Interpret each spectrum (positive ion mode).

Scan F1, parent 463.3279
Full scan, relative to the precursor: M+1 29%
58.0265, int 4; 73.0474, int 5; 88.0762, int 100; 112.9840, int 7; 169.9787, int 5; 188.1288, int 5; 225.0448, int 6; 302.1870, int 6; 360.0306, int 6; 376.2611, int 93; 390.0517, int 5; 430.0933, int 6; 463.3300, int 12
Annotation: Main product ions: 376.2611 C21H34N3O3+, 302.1870 C17H24N3O2+, 188.1288 C9H18NO3+, 88.0762 C4H10NO+. Tentative composition C25H43N4O4+. Observed at 571 s. Energy setting: 35.
Structure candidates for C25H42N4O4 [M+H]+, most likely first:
CC(C)(C)C1CCC2(CC1)NC(=O)N(CC(=O)NCC1(N3CCOCC3)CCCCC1)C2=O: 22%
something else: 78%

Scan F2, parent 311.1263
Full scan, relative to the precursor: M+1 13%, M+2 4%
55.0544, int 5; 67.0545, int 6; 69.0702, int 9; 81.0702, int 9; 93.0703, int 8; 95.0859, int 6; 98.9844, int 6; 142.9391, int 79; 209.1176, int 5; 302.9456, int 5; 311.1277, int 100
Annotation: Low-mass fragments fit 93.0703 C7H9+, 81.0702 C6H9+, 69.0702 C5H9+. Candidate ion formulas, none certain: C13H28O2PS2+ (score 0.25, explains 78%). Observed at 617 s. Energy setting: 35.

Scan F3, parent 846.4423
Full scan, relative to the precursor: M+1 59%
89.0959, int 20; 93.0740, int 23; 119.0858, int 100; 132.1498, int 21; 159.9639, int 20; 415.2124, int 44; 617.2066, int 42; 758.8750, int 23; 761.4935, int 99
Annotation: Tentative composition C48H64NO12+. Another ion of the same compound would help confirm this. Observed at 584 s. Energy setting: 35.

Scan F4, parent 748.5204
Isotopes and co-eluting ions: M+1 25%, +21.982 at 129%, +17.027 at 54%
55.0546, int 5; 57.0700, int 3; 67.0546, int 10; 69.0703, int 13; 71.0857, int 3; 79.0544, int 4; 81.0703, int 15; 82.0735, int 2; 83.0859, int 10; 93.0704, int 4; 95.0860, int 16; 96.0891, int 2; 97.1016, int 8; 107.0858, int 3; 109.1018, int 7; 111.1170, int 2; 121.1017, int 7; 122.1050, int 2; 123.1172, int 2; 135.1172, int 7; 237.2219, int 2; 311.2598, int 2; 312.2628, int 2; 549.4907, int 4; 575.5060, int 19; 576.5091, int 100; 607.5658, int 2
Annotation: Ion formula C40H76O10P+; adduct and structure open. The selected precursor is its M+1 isotope peak. Observed at 596 s. Energy setting: 35.

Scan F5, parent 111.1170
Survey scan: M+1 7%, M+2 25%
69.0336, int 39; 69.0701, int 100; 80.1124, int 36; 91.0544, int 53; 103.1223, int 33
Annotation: Losses from the precursor: C3H6 to 69.0701. Ion formula C8H15+; adduct and structure open. Observed at 541 s. Energy setting: 35.

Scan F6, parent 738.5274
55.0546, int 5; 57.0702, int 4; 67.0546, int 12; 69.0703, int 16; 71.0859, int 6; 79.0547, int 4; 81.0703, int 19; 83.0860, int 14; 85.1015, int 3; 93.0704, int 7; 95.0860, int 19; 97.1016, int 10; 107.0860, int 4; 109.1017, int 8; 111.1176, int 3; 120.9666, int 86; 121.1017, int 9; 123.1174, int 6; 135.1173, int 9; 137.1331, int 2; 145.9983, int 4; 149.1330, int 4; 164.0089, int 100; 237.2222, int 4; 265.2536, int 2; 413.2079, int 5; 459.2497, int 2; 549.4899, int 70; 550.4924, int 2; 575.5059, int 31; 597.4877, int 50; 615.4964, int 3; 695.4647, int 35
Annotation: Main product ions: 597.4877 C32H70O7P+, 575.5059 C37H67O4+, 549.4899 C35H65O4+, 95.0860 C7H11+, 81.0703 C6H9+, 69.0703 C5H9+. Ion formula C38H77NO10P+; adduct and structure open. Class: Glycerophospholipids. The spectrum may be mixed. Observed at 607 s. Energy setting: 35.

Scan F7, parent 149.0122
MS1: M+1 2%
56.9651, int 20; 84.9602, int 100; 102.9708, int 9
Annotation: Probably not a sample metabolite as such: calcium adduct ion, CaC3H9O4+. Observed at 605 s. Energy setting: 35.

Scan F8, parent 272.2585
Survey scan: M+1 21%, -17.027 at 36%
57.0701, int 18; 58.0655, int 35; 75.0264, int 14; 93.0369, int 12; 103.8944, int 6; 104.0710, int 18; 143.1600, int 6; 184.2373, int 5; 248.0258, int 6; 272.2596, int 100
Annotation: Fragment formulas: 104.0710 C4H10NO2+, 58.0655 C3H8N+, 57.0701 C4H9+. [M+H]+ of C16H33NO2; probably 2-(Dodecyldimethylammonio)acetate, CCCCCCCCCCCC[N+](C)(C)CC(=O)[O-] or a near isomer. Observed at 589 s. Energy setting: 35.
Structure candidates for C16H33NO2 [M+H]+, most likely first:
2-(Dodecyldimethylammonio)acetate, CCCCCCCCCCCC[N+](C)(C)CC(=O)[O-]: 77%
something else: 23%

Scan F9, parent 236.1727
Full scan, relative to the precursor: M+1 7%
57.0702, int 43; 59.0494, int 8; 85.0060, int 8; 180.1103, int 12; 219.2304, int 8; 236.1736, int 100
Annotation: Losses from the precursor: C4H8 to 180.1103. [M+H]+ of C15H22O2, probably 3,5-Ditert-butyl-4-hydroxybenzaldehyde, CC(C)(C)c1cc(C=O)cc(C(C)(C)C)c1O. The selected precursor is its M+1 isotope peak. Observed at 605 s. Energy setting: 35.

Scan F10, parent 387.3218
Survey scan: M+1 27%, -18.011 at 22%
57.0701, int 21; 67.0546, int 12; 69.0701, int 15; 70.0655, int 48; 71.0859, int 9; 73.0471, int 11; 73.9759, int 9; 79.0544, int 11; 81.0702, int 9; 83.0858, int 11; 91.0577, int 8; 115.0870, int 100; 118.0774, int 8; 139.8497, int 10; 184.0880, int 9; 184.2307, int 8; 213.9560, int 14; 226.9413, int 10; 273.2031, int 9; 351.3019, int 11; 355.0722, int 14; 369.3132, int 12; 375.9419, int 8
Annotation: Losses from the precursor: H2O to 369.3132, 2 H2O to 351.3019. Main product ions: 115.0870 C5H11N2O+, 70.0655 C4H8N+, 57.0701 C4H9+. Tentative composition C21H43N2O4+. Observed at 598 s. Energy setting: 35.

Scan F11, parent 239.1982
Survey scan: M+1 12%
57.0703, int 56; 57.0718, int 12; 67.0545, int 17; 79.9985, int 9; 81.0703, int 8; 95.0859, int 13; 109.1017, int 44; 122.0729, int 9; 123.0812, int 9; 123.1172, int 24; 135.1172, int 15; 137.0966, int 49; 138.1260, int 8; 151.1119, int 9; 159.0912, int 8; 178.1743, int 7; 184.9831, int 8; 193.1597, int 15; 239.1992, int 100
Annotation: Tentative composition C13H28NaO2+. Possibly formed in the source. Observed at 597 s. Energy setting: 35.

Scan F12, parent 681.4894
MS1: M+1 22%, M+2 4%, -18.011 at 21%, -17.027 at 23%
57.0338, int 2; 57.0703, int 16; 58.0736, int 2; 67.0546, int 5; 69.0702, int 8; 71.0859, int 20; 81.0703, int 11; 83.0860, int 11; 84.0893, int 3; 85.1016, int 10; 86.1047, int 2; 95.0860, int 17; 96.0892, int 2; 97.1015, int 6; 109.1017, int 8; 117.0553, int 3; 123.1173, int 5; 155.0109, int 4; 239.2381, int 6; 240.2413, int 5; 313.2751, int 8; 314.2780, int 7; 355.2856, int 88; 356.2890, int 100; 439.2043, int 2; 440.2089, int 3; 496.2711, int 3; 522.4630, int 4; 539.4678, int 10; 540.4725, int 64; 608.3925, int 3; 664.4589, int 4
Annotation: Losses from the precursor: C2H8NO4P to 540.4725. Tentative composition C35H71NO9P+. The selected precursor is its M+1 isotope peak. Observed at 621 s. Energy setting: 35.

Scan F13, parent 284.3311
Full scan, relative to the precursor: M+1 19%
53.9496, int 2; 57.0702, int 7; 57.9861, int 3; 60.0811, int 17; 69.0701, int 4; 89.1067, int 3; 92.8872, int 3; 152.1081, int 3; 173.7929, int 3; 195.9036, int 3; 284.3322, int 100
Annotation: Peaks explained: 69.0701 C5H9+, 60.0811 C3H10N+, 57.0702 C4H9+. Tentatively cetrimonium, CCCCCCCCCCCCCCCC[N+](C)(C)C or a related isomer (C19H42N, [M]+). Class: Organonitrogen compounds. Observed at 610 s. Energy setting: 35.
Structure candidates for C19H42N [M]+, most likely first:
cetrimonium, CCCCCCCCCCCCCCCC[N+](C)(C)C: 56%
something else: 44%

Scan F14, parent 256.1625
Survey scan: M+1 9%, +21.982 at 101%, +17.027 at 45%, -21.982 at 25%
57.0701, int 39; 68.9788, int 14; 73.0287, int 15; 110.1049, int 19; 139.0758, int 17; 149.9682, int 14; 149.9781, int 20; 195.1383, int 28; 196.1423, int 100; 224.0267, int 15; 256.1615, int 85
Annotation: Losses from the precursor: C2H4O2 to 196.1423, C6H10O4 to 110.1049. Ion formula C14H23O4+; adduct and structure open. The selected precursor is its M+1 isotope peak. Observed at 559 s. Energy setting: 35.

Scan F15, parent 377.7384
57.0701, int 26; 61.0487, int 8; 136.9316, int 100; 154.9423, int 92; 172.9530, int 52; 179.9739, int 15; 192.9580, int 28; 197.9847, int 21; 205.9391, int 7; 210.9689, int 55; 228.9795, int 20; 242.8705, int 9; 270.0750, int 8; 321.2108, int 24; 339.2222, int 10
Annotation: Likely inorganic or metal-containing ion. The spectrum may be mixed. Observed at 578 s. Energy setting: 35.

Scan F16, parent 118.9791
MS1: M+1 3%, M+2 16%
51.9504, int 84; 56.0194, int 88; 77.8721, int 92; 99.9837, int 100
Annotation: Likely inorganic or metal-containing ion. Observed at 541 s. Energy setting: 35.

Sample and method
Organism or sample type: Vibrio cholerae
MS platform: Thermo Fusion Orbitrap
Strain: N16961 background
Material: bacterial cells
Method: rp pos
Run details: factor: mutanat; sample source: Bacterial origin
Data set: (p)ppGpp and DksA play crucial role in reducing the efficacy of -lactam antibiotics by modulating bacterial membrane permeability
